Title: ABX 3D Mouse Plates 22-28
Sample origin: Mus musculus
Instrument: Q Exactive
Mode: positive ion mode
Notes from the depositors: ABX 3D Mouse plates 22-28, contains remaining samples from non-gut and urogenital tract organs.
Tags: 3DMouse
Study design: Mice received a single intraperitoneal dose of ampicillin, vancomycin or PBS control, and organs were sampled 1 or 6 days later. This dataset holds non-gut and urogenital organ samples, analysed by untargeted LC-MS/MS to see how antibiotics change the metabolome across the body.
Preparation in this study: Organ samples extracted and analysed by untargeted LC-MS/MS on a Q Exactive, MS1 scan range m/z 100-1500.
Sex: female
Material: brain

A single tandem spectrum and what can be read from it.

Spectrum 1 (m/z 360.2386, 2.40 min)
360.2386 100 precursor
260.1494 75 C12H22NO5+
220.1184 35 C9H18NO5+
70.0655 7 C4H8N+
146.1174 6 C7H16NO2+
84.0810 6 C5H10N+
86.0966 5 C5H12N+
88.0754 5 C4H10NO+
128.1067 5 C7H14NO+
110.0718 4
184.1704 4 C11H22NO+
185.1222 4
Annotation: C18H34NO6+; most likely C18H33NO6 as [M+H]+. No structure assigned. Likely class: Fatty Acyls. This scan alone may not settle the call. Confidence 0.89.
Possible structures for C18H33NO6 [M+H]+ (probability): COC(=O)CCC(=O)OCCOCCN1C(C)(C)CC(O)CC1(C)C (in silico) 10% | COC(=O)CCC(=O)OC1CC(C)(C)N(OCC(C)(C)O)C(C)(C)C1 6% | other 84%
